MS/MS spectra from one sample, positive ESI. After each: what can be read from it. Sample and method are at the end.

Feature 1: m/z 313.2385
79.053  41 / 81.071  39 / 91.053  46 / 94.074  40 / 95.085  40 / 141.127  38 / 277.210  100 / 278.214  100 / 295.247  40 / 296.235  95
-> Tentative composition C18H33O4+. Some main peaks are unassigned, so the spectrum may be mixed. Observed at 5.6 min.

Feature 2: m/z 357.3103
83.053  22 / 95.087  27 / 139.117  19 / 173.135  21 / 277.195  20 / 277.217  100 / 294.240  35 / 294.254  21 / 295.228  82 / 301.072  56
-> Fragments with one fitting formula: 95.087 C7H11+. No formula scored well. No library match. Observed at 5.6 min.

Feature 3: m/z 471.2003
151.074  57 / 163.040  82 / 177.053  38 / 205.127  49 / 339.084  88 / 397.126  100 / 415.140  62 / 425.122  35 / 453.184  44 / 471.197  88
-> Tentative composition C26H31O8+. Confidence 0.51. Observed at 5.6 min.
Peaks:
151.074: C9H11O2+
163.040: C9H7O3+
177.053: C10H9O3+
339.084: C19H15O6+
397.126: C22H21O7+ (loss of C4H10O)
415.140: C22H23O8+ (loss of C4H8)
471.197: C26H31O8+ (precursor)

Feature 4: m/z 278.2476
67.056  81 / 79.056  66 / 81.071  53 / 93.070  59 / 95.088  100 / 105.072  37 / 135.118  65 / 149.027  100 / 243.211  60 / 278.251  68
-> Mass differences fit H2O + NH3 to 243.211. Fragments with one fitting formula: 135.118 C10H15+, 81.071 C6H9+. No formula scored well. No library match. Observed at 5.6 min.

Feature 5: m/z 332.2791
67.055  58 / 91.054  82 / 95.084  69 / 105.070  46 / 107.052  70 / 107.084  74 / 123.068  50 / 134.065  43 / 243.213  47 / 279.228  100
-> Tentative composition C18H38NO4+. A better scan would help confirm this. Observed at 5.6 min.

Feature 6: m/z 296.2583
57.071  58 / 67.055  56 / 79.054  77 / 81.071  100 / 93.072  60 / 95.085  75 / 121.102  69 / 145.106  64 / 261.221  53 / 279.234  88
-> Tentative composition C18H34NO2+. Confidence 0.86. Observed at 5.6 min.
Peaks:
57.071: C4H9+
67.055: C5H7+
79.054: C6H7+
81.071: C6H9+
95.085: C7H11+
121.102: C9H13+
261.221: C18H29O+ (loss of H2O + NH3)
279.234: C18H31O2+ (loss of NH3)

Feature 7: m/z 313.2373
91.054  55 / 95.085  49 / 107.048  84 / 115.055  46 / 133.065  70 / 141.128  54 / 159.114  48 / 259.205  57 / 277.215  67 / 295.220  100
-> Tentative composition C18H33O4+. Confidence 0.83. Observed at 5.6 min.
Peaks:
91.054: C7H7+
95.085: C7H11+
107.048: C7H7O+
115.055: C9H7+
133.065: C9H9O+
141.128: C9H17O+
259.205: C18H27O+ (loss of 3 H2O)
277.215: C18H29O2+ (loss of 2 H2O)

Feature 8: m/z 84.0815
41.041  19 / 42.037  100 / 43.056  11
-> Tentative composition C5H10N+. This ion alone may not settle the call. Some main peaks are unassigned, so the spectrum may be mixed. Observed at 5.6 min.

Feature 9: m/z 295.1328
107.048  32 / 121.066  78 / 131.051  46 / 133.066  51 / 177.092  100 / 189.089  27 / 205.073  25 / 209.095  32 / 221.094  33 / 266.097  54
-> C19H19O3+; most likely C19H18O3 as [M+H]+. No structure assigned. Confidence 0.80. Observed at 5.6 min.
Peaks:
107.048: C7H7O+
121.066: C8H9O+
131.051: C9H7O+
133.066: C9H9O+
177.092: C11H13O2+
209.095: C15H13O+ (loss of C4H6O2)
221.094: C16H13O+ (loss of C3H6O2)

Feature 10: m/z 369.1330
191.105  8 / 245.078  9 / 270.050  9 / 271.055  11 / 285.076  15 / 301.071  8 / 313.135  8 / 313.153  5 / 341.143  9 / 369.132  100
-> Tentative composition C21H21O6+. Observed at 5.6 min.

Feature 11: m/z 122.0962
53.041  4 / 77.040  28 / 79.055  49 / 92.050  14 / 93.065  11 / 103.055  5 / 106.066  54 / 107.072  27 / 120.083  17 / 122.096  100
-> C8H12N+; most likely C8H11N as [M+H]+. No structure assigned. Confidence 0.86. Observed at 5.7 min.
Peaks:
77.040: C6H5+ (loss of C2H7N)
79.055: C6H7+ (loss of C2H5N)
92.050: C6H6N+ (loss of C2H6)
106.066: C7H8N+ (loss of CH4)
122.096: C8H12N+ (precursor)
Possible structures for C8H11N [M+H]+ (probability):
2,4,6-Trimethylpyridine, Cc1cc(C)nc(C)c1: 11%
3,5-Xylidine, Cc1cc(C)cc(N)c1: 4%
2,3-Xylidine, Cc1cccc(N)c1C: 3%
2,4-Dimethylaniline, Cc1ccc(N)c(C)c1: 3%
other: 79%

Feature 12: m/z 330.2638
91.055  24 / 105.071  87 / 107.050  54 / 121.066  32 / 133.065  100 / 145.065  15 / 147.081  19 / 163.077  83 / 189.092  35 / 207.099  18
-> Tentative composition C18H36NO4+. Confidence 0.77. Observed at 5.7 min.
Peaks:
91.055: C7H7+
105.071: C8H9+
107.050: C7H7O+
121.066: C8H9O+
133.065: C9H9O+
145.065: C10H9O+
147.081: C10H11O+
163.077: C10H11O2+

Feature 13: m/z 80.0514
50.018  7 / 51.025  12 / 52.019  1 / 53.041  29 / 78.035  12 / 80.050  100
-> Composition C5H6N+; not identified further. Observed at 5.7 min.

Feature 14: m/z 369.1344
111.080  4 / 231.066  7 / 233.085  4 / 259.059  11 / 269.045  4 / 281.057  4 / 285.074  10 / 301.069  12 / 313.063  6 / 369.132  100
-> [M+H]+ of C21H20O6; a weak lead is Glycycoumarin, COc1c(CC=C(C)C)c(O)cc2oc(=O)c(-c3ccc(O)cc3O)cc12 or something close to it. A better scan would help confirm this. Confidence 0.58. Observed at 5.7 min.
Peaks:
111.080: C7H11O+
231.066: C13H11O4+
259.059: C14H11O5+
269.045: C15H9O5+
285.074: C16H13O5+ (loss of C5H8O)
301.069: C16H13O6+ (loss of C5H8)
369.132: C21H21O6+ (precursor)
Possible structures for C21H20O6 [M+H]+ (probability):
Glycycoumarin, COc1c(CC=C(C)C)c(O)cc2oc(=O)c(-c3ccc(O)cc3O)cc12: 22%
Isoglycycoumarin, COc1c2c(cc3oc(=O)c(-c4ccc(O)cc4O)cc13)OC(C)(C)CC2: 8%
COc1cc2oc(=O)c(-c3ccc(O)cc3O)cc2c(O)c1CC=C(C)C: 3%
other: 67%

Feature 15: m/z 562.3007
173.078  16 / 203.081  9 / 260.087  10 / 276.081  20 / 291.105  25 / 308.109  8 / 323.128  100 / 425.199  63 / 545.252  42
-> Tentative composition C30H44NO9+. Some main peaks are unassigned, so the spectrum may be mixed. Observed at 5.7 min.

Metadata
Source given for the study: unidentified soil organisms
Mass spectrometer: TripleTOF 5600
Material: soil
Method: positive mode, TripleTOF 5600
Data set: Nitrogen deposition soil samples
